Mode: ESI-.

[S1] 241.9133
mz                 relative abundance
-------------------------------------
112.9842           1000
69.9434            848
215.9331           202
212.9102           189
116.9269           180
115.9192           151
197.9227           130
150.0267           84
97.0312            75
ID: Reads as inorganic or metal-containing ion. Eluted at 185 s. CE 21.5.

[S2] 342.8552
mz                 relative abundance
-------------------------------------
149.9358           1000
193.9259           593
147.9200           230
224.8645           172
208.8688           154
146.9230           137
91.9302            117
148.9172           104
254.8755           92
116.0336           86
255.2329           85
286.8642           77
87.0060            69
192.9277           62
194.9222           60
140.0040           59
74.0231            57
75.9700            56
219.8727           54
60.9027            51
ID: Reads as inorganic or metal-containing ion. Eluted at 187 s. CE 21.5.

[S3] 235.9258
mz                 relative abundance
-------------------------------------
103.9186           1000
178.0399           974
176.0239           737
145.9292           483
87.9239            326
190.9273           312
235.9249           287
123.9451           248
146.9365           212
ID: Reads as inorganic or metal-containing ion. Eluted at 187 s. CE 21.5.

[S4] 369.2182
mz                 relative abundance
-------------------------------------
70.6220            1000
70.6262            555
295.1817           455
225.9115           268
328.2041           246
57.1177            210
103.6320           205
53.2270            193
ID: Ion formula probably C22H29N2O3-. A better scan would help confirm this. Some main peaks are unassigned, so the spectrum may be mixed. Eluted at 186 s. CE 21.5.

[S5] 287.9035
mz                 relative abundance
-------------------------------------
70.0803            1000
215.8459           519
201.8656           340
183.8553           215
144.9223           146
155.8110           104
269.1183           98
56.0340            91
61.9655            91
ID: Reads as inorganic or metal-containing ion. Eluted at 188 s. CE 21.5.

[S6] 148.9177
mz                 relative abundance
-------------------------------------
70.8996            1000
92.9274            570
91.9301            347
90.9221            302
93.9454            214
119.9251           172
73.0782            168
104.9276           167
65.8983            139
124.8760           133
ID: Reads as inorganic or metal-containing ion. A better scan would help confirm this. Eluted at 187 s. CE 21.5.

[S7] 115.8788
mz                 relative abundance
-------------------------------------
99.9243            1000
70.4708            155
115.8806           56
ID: Reads as inorganic or metal-containing ion. A better scan would help confirm this. The spectrum may be mixed. Eluted at 186 s. CE 21.5.

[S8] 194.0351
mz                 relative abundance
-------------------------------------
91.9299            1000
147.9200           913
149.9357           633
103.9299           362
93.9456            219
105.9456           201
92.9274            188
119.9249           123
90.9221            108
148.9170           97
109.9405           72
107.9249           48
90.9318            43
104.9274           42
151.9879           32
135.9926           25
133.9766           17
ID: Reads as inorganic or metal-containing ion. The spectrum may be mixed. Eluted at 185 s. CE 21.5.

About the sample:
Species: Solanum lycopersicum
MS platform: Thermo Q Exactive Plus Orbitrap
Extract: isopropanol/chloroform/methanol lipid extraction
Treatment: hypoxia (48 h waterlogging)
Method: C30 reversed phase, negative mode
Material: roots
Strain: Moneymaker
This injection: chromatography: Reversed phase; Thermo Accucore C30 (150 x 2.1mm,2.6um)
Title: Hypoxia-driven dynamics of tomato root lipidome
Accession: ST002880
